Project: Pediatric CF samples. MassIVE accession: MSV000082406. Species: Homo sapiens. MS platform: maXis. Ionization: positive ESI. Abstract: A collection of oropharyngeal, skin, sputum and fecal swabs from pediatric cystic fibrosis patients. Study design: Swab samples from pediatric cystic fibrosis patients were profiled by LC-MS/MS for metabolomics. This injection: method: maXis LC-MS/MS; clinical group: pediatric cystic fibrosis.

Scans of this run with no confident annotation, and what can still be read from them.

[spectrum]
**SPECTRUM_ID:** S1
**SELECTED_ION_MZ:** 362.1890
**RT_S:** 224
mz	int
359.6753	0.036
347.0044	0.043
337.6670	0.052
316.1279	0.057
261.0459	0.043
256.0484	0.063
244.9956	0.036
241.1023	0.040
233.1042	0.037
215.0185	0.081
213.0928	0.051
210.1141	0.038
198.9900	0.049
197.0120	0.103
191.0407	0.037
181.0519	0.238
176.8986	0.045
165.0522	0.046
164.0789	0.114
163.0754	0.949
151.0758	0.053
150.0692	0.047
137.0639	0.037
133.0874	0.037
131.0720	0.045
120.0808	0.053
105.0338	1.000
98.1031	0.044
Tentative formulas, best first: C19H28N3O2S+ (58% of fragment height). By mass alone: 151.0758 C9H11O2+, 120.0808 C8H10N+.

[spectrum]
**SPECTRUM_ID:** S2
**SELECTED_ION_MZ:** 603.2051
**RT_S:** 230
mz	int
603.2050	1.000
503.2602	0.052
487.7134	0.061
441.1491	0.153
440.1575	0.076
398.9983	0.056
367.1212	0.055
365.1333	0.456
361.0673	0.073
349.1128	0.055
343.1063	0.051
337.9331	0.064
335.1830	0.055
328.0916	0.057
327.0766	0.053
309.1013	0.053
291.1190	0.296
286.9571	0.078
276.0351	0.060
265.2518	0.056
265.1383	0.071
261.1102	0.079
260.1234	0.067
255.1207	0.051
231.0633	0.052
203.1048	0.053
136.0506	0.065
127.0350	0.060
Best ion formula, uncertain: C28H36NaO13+. This scan alone may not settle the call.
Peak formulas, by exact mass: 136.0506 C8H8O2+•; 291.1190 C14H20NaO5+; 349.1128 C14H21O10+; 365.1333 C20H22NaO5+; 441.1491 C22H26NaO8+ (loss of C6H10O5); 603.2050 precursor

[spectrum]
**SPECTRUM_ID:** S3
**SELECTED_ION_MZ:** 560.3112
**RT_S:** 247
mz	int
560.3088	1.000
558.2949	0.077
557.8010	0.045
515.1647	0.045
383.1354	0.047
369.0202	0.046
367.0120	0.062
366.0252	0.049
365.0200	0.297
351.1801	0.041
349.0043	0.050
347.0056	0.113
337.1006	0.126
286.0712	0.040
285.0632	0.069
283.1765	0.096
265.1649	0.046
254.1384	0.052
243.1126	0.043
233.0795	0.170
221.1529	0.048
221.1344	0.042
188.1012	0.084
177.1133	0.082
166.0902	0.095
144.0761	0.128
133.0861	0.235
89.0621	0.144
By mass alone: 144.0761 C5H10N3O2+, 133.0861 C6H13O3+. Often a marker: 133.0861 (polyethylene glycol unit); isomers are possible.

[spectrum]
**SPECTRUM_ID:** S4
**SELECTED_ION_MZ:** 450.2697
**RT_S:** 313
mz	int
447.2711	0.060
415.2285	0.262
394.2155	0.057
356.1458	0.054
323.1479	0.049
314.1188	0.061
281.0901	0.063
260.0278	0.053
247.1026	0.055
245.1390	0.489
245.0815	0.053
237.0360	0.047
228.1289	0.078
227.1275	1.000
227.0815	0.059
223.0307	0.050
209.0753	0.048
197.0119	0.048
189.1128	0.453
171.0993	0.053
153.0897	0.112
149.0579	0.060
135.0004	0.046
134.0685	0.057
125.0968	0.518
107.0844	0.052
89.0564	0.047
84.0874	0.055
Best ion formula, uncertain: C21H40NO9+.

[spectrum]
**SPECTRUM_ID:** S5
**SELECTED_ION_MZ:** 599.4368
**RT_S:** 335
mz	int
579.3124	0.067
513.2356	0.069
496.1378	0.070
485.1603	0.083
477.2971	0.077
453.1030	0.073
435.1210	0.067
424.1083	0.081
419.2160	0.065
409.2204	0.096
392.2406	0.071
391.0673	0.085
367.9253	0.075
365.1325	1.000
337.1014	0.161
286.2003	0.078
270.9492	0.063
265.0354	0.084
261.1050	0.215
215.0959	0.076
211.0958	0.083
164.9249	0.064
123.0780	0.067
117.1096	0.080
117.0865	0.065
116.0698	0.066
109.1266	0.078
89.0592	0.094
By mass alone: 116.0698 C5H10NO2+, 89.0592 C4H9O2+.

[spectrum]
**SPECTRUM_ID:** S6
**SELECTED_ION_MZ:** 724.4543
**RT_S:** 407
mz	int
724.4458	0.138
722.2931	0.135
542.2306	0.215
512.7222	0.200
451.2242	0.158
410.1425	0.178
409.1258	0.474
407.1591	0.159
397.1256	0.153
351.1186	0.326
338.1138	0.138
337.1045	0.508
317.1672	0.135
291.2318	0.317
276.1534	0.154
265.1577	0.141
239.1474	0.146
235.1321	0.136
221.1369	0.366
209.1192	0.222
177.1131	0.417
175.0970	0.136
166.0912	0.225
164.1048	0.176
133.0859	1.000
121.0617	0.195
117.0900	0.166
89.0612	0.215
By mass alone: 133.0859 C6H13O3+. Often a marker: 133.0859 (polyethylene glycol unit); isomers are possible.

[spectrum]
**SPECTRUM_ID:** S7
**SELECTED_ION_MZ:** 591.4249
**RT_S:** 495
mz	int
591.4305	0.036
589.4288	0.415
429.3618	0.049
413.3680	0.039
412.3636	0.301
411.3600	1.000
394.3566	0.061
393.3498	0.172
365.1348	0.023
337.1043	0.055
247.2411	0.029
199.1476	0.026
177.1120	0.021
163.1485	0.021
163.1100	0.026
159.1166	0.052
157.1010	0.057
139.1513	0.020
C35H59O7+; most likely C35H58O7 as [M+H]+. No structure assigned.
Structure candidates for C35H58O7 [M+H]+, most likely first: 47% CCC(CCC(C)C1CCC2C3C(=O)C=C4CC(OC5OC(CO)C(O)C(O)C5O)CCC4(C)C3CCC12C)C(C)C; 53% none of these
Peak formulas, by exact mass: 157.1010 C12H13+; 159.1166 C12H15+; 393.3498 C29H45+ (loss of C6H14O7); 411.3600 C29H47O+ (loss of C6H12O6); 591.4305 precursor

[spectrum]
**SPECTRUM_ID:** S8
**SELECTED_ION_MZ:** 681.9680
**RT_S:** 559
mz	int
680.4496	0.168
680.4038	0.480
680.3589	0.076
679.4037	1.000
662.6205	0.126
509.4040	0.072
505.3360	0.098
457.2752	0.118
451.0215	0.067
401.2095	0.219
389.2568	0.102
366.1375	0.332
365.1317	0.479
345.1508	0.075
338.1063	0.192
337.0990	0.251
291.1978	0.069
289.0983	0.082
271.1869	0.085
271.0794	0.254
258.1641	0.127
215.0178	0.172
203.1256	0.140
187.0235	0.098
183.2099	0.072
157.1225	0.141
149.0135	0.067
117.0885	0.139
By mass alone: 157.1225 C9H17O2+.

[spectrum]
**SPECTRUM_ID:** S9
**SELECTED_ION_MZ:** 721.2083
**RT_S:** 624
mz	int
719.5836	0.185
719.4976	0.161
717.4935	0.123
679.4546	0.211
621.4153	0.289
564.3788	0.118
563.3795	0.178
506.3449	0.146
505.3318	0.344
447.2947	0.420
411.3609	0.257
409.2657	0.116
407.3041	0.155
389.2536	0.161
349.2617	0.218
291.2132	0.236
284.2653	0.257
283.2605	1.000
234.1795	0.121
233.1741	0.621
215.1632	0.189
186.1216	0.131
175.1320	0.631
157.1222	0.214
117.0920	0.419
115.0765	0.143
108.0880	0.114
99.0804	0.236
By mass alone: 157.1222 C9H17O2+, 99.0804 C6H11O+.

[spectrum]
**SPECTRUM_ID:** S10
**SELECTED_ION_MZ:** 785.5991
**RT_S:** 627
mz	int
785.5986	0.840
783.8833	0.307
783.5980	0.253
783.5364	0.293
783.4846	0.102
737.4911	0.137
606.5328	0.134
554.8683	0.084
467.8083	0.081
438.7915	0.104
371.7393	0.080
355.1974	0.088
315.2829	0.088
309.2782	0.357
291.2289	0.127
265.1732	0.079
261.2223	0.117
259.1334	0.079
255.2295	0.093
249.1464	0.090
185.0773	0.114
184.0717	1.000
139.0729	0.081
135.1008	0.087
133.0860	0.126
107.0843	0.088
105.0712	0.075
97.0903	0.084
By mass alone: 135.1008 C6H15O3+, 133.0860 C6H13O3+.

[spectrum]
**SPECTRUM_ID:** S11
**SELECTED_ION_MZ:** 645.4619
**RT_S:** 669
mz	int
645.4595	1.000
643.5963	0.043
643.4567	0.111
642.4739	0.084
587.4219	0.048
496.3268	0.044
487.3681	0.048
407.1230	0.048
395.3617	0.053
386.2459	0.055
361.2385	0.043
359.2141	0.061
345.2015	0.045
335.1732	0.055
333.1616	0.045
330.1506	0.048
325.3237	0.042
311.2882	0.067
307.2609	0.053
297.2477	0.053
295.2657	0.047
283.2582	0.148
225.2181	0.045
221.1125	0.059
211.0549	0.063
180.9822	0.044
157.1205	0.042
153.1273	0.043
By mass alone: 153.1273 C10H17O+.

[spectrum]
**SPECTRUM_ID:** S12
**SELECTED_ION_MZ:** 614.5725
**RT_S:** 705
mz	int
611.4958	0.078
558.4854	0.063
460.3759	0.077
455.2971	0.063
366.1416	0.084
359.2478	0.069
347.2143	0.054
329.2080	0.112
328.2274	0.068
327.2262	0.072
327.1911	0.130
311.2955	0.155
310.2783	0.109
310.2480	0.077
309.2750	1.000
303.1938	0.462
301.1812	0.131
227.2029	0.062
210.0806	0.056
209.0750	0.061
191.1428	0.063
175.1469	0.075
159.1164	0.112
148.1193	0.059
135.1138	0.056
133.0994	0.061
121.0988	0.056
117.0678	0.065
Best ion formula, uncertain: C37H76NO5+. This scan alone may not settle the call. Some main peaks are unassigned, so the spectrum may be mixed.

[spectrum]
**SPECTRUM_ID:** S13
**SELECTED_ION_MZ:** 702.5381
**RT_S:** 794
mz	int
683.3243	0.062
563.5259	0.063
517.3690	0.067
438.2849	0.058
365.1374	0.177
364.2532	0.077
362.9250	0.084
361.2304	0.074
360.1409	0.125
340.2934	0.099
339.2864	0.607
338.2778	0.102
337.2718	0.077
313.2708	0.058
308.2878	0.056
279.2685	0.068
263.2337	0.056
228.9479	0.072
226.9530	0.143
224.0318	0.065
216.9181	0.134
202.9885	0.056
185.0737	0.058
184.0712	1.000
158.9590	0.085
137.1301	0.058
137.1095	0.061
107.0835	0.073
Best ion formula, uncertain: C39H77NO7P+. This scan alone may not settle the call.
